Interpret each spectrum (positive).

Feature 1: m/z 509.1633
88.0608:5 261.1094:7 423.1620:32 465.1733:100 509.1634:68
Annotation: C22H30NaO12+; most likely C22H30O12 as [M+Na]+. No structure assigned. Observed at 10.9 min.

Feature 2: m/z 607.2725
102.9586:5 271.0424:100[C9H12NaO8+] 359.2205:23[C22H31O4+] 563.2856:8 607.2710:60[C29H44NaO12+ (precursor)]
Annotation: C29H44NaO12+; most likely C29H44O12 as [M+Na]+. No structure assigned. Likely class: Prenol lipids. (p = 0.72). Observed at 11.0 min.

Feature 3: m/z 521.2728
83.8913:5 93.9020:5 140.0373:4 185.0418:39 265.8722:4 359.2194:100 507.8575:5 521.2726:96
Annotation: Tentative composition C26H42NaO9+. Observed at 11.0 min.

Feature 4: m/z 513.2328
187.1469:3 205.1586:100[C14H21O+] 205.1807:5 220.0858:2 237.0536:2 247.1698:15 265.1799:42[C16H25O3+] 351.2151:4[C20H31O5+ (loss of C5H6O6)] 399.0237:2 469.2017:4
Annotation: Tentative composition C25H37O11+. (p = 0.85). Observed at 11.1 min.

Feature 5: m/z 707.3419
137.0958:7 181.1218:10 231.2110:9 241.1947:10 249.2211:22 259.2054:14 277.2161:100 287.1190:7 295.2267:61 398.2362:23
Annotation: Small ions: 137.0958 C9H13O+. Observed at 11.1 min.

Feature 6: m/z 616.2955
85.0279:20[C4H5O2+] 109.0278:23[C6H5O2+] 127.0385:47[C6H7O3+] 159.0287:13[C6H7O5+] 225.1633:20[C17H21+] 227.1795:21[C17H23+] 241.1951:18[C18H25+] 251.1793:14[C19H23+] 269.1897:61[C19H25O+] 287.2003:100[C19H27O2+]
Annotation: Tentative composition C29H46NO13+. (p = 0.59). Observed at 11.1 min.

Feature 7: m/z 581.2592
127.0386:29[C6H7O3+] 145.1008:21[C11H13+] 225.1638:30[C17H21+] 227.1795:44[C17H23+] 241.1947:28[C18H25+] 251.1795:23[C19H23+] 269.1898:87[C19H25O+] 273.1845:38[C18H25O2+] 287.2007:100 297.1849:21[C20H25O2+]
Annotation: C29H41O12+; most likely C29H40O12 as [M+H]+. No structure assigned. (p = 0.72). Observed at 11.1 min.

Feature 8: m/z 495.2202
113.0457:3 131.0125:3 247.1323:5[C15H19O3+] 377.1943:15[C21H29O6+ (loss of C2H7NaO4)] 422.7962:3 451.1934:7[C21H32NaO9+ (loss of C2H4O)] 495.2206:100[C23H36NaO10+ (precursor)]
Annotation: Tentative composition C23H36NaO10+. (p = 0.68). Observed at 11.2 min.

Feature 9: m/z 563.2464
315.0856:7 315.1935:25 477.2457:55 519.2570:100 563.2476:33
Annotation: C27H40NaO11+; most likely C27H40O11 as [M+Na]+. No structure assigned. Observed at 11.2 min.

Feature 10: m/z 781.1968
153.0182:100[C7H5O4+] 179.0338:10[C9H7O4+] 191.0341:12[C10H7O4+] 195.0288:3 219.0293:4 341.1025:20 449.1228:5[C25H21O8+] 517.1136:9 559.1215:3 601.1338:27[C32H25O12+ (loss of C6H12O6)]
Annotation: Tentative composition C38H37O18+. (p = 0.69). Observed at 11.3 min.

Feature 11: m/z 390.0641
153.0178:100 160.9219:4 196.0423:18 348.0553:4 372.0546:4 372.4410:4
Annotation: Tentative formulas, best first: C18H16NO7S+ (64% of fragment height). Observed at 11.3 min.

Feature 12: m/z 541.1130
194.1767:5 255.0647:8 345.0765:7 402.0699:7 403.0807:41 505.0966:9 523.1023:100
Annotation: C30H21O10+; most likely C30H20O10 as [M+H]+. No structure assigned. Observed at 11.3 min.

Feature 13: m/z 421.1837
175.1480:51[C13H19+] 194.1000:2 203.0525:100[C6H12NaO6+] 213.9182:2 356.1094:3 377.1952:2 421.1780:4[C20H30NaO8+ (precursor)]
Annotation: C20H30NaO8+; most likely C20H30O8 as [M+Na]+. No structure assigned. (p = 0.74). Observed at 11.3 min.

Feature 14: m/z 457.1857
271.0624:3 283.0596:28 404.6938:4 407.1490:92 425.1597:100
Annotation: The ion is C25H29O8+. Observed at 11.3 min.

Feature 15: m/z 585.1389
137.0227:8[C7H5O3+] 255.2104:8 271.2064:6 299.0912:19[C17H15O5+] 401.0610:6 417.0966:15[C24H17O7+ (loss of C8H8O4)] 449.1227:22[C25H21O8+ (loss of C7H4O3)] 535.1028:6 536.1098:6 567.1277:100[C32H23O10+ (loss of H2O)]
Annotation: Tentative composition C32H25O11+. (p = 0.68). Observed at 11.4 min.

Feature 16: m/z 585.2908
127.0385:25[C6H7O3+] 199.1481:27[C15H19+] 215.1792:18[C16H23+] 243.1743:43[C17H23O+] 255.2106:24[C19H27+] 271.2058:51 283.2056:34[C20H27O+] 299.0906:22[C17H15O5+] 301.2163:26 567.1290:100
Annotation: The ion is C29H45O12+. (p = 0.95). Observed at 11.4 min.

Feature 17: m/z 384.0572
144.0111:23[C5H6NO2S+] 146.0367:15[C9H6O2+•] 161.0594:100[C10H9O2+] 163.0211:8[C9H7OS+] 177.9980:8[C5H8NO2S2+] 190.0160:18[C6H8NO4S+ (loss of C10H10O2S)] 193.0311:14[C10H9O2S+ (loss of C6H9NO4S)] 233.1376:5 298.1944:5 356.8670:5
Annotation: Tentative composition C16H18NO6S2+. (p = 0.66). Observed at 11.4 min.

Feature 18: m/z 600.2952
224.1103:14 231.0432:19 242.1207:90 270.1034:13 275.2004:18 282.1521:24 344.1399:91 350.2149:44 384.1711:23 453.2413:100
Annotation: Unassigned. Observed at 11.4 min.

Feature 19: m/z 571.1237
137.0226:6[C7H5O3+] 235.8089:4 269.0108:5 361.0691:5[C21H13O6+] 382.1356:4 416.0864:7 417.0969:73 533.5739:4 553.1126:100[C31H21O10+ (loss of H2O)] 553.2032:8
Annotation: C31H23O11+; most likely C31H22O11 as [M+H]+. No structure assigned. This scan alone may not settle the call. (p = 0.70). Observed at 11.5 min.

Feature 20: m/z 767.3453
491.1361:9[C18H28NaO14+] 526.3464:3 543.2913:8[C29H44NaO8+] 605.2927:15 623.3073:8 665.3117:6[C32H50NaO13+ (loss of C4H6O3)] 705.3454:67[C35H54NaO13+ (loss of CH2O3)] 707.3231:6[C34H52NaO14+ (loss of C2H4O2)] 749.3338:4[C36H54NaO15+ (loss of H2O)] 767.3448:100[C36H56NaO16+ (precursor)]
Annotation: Tentative composition C36H56NaO16+. (p = 0.60). Observed at 11.5 min.

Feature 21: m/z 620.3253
109.0641:17[C7H9O+] 122.0264:37[C3H8NO2S+] 157.1006:5[C12H13+] 171.1162:4[C13H15+] 223.1484:5 291.2106:4[C22H27+] 307.2052:6[C22H27O+] 309.2212:100[C22H29O+] 441.2475:6[C23H37O8+ (loss of C10H13NS)] 463.2854:11[C27H43O4S+ (loss of C6H7NO4)]
Annotation: Tentative composition C33H50NO8S+. (p = 0.81). Observed at 11.5 min.

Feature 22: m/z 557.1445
121.0293:4 137.0229:66[C7H5O3+] 255.0649:100[C15H11O4+] 275.2285:5 285.0766:12 295.0964:77[C18H15O4+] 421.0932:13 431.1142:16 539.1308:14[C31H23O9+ (loss of H2O)] 557.1479:8[C31H25O10+ (precursor)]
Annotation: C31H25O10+; most likely C31H24O10 as [M+H]+. No structure assigned. (p = 0.76). Observed at 11.5 min.

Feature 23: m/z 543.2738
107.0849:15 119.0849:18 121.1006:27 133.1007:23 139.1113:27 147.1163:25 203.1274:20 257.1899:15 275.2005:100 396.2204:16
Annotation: Small ions: 147.1163 C11H15+, 139.1113 C9H15O+, 133.1007 C10H13+, 121.1006 C9H13+, 119.0849 C9H11+, 107.0849 C8H11+. Observed at 11.5 min.

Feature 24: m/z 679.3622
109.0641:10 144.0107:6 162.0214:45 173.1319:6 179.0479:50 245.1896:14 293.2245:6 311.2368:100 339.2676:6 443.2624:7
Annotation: Small ions: 173.1319 C13H17+, 109.0641 C7H9O+. Observed at 11.6 min.

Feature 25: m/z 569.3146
135.1168:8[C10H15+] 189.1638:24[C14H21+] 199.1482:14[C15H19+] 203.1432:39[C14H19O+] 203.1792:8[C15H23+] 207.1744:29[C14H23O+] 397.1682:8 425.3413:100[C29H45O2+ (loss of CH4O6S)] 443.3519:7[C29H47O3+ (loss of CH2O5S)] 471.3469:27
Annotation: C30H49O8S+; most likely C30H48O8S as [M+H]+. No structure assigned. (p = 0.88). Observed at 11.6 min.

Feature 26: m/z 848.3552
85.0278:11[C4H5O2+] 97.0283:8[C5H5O2+] 109.0280:15[C6H5O2+] 127.0385:34[C6H7O3+] 145.0499:9[C6H9O4+] 227.1791:18[C17H23+] 231.0511:9 253.1956:14 271.2056:100[C19H27O+] 289.2165:8
Annotation: C38H58NO20+; most likely C38H54O20 as [M+NH4]+. No structure assigned. (p = 0.77). Observed at 11.6 min.

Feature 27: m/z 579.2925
81.0695:14[C6H9+] 95.0851:17[C7H11+] 98.9837:22[H4O4P+] 109.1008:12[C8H13+] 121.1010:11[C9H13+] 155.0100:100[C3H8O5P+] 245.2263:9[C18H29+] 261.2224:14 263.2369:17[C18H31O+] 337.2738:36
Annotation: Tentative composition C27H48O11P+. Likely class: Glycerophospholipids. (p = 0.81). Observed at 11.6 min.

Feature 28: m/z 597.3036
81.0693:8[C6H9+] 95.0849:11[C7H11+] 98.9837:4[H4O4P+] 109.1004:7[C8H13+] 123.1162:5[C9H15+] 135.1161:4[C10H15+] 155.0097:5[C3H8O5P+] 261.0365:6[C6H14O9P+] 263.2364:6[C18H31O+] 337.2735:100[C21H37O3+]
Annotation: A weak lead: LPI 18:2, C27H49O12P, [M+H]+. (p = 0.56). Observed at 11.6 min.

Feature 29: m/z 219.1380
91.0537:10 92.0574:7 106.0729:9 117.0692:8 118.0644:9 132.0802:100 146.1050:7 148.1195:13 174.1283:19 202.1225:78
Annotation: The ion is C14H19O2+. This scan alone may not settle the call. Some main peaks are unassigned, so the spectrum may be mixed. Observed at 11.7 min.

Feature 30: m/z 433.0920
98.9841:4 137.0227:100[C7H5O3+] 201.0540:22[C12H9O3+] 205.2341:3 269.0796:6[C16H13O4+ (loss of C8H4O4)] 297.0756:92[C17H13O5+ (loss of C7H4O3)] 323.0540:5[C18H11O6+ (loss of C6H6O2)] 347.0919:14 363.0864:3 391.0811:54[C22H15O7+ (loss of C2H2O)]
Annotation: C24H17O8+; most likely C24H16O8 as [M+H]+. No structure assigned. (p = 0.86). Observed at 11.7 min.

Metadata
Species: Sorghum bicolor
Mass spectrometer: Orbitrap Fusion
Preparation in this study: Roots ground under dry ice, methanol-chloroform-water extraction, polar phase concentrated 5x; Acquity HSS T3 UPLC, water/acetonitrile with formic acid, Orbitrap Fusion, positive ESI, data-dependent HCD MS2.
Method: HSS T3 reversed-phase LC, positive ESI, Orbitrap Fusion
Strain: accession PI29
Material: root
Project: Sorghum Root Metabolomics
Tags: Sorghum, root, plant
Repository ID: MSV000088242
